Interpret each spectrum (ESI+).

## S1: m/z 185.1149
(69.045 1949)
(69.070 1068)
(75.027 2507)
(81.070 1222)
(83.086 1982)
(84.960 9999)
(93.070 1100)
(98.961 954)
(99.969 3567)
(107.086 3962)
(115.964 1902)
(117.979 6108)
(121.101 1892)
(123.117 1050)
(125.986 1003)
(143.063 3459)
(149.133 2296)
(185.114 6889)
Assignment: Unknown. Observed at 161 s.

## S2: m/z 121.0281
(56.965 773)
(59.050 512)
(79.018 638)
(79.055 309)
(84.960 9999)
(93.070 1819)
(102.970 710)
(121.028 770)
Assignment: Reads as calcium adduct ion (CaCH9N2O2+). (p = 0.79). Observed at 161 s.

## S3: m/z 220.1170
(69.070 673) [C5H9+]
(72.045 1100) [C3H6NO+]
(81.000 729)
(90.055 9999) [C3H8NO2+]
(116.034 1344) [C4H6NO3+ from *C(=O)NCCC(=O)O]
(122.019 748)
(124.076 638) [C7H10NO+]
(137.096 721)
(140.985 837)
(158.997 1384)
(178.991 733)
(184.096 2834) [C9H14NO3+]
(185.013 969)
(202.008 718)
(202.106 5361) [C9H16NO4+]
(202.987 1573)
(205.159 707)
(220.117 1704) [precursor]
Assignment: Likely pantothenic acid, CC(C)(CO)C(O)C(=O)NCCC(=O)O (C9H17NO5, [M+H]+). Likely class: Organooxygen compounds. (p = 0.86). Observed at 162 s.
Candidates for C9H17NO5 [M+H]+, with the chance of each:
  pantothenic acid, CC(C)(CO)C(O)C(=O)NCCC(=O)O, p=86%
  something else, p=14%

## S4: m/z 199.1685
(55.055 618) [C4H7+]
(69.034 815) [C4H5O+]
(69.070 9999) [C5H9+]
(74.097 1738)
(83.086 615) [C6H11+]
(100.076 539)
(111.117 5507) [C8H15+]
(114.972 339)
(121.101 310)
(128.950 508)
Assignment: Likely formula C12H22O2 ([M+H]+, ion C12H23O2+). (p = 0.90). Observed at 163 s.

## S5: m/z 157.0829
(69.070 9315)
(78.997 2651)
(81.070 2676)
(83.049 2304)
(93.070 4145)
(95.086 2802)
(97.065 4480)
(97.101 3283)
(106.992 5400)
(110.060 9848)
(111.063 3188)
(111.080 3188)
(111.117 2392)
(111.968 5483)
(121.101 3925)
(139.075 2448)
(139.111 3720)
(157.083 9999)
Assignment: Composition C6H14NaO3+; not identified further. Another ion of the same compound would help confirm this. Much of the strong signal is not assigned to this ion. Observed at 162 s.

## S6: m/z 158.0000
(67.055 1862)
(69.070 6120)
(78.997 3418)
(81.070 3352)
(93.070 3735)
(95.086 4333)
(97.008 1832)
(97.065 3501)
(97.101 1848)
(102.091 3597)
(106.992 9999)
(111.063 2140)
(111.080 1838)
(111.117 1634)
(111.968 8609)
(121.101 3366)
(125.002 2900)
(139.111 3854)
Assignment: No confident match or formula. Observed at 162 s.

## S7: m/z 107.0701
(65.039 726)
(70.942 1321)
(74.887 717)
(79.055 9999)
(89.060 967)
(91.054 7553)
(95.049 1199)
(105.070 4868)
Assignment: Composition C4H11O3+; not identified further. A better scan would help confirm this. Much of the strong signal is not assigned to this ion. Observed at 162 s.

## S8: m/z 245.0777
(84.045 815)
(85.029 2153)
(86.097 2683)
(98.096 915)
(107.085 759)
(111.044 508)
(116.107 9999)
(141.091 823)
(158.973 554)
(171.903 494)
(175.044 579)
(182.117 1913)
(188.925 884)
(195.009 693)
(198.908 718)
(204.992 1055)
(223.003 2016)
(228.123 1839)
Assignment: By mass alone: 116.107 C6H14NO+, 111.044 C6H7O2+, 107.085 C8H11+, 86.097 C5H12N+, 85.029 C4H5O2+, 84.045 C4H6NO+. Observed at 164 s.

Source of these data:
Listed for the study as a whole: Bacteria, Fungi
Instrument: Q Exactive Plus
Sample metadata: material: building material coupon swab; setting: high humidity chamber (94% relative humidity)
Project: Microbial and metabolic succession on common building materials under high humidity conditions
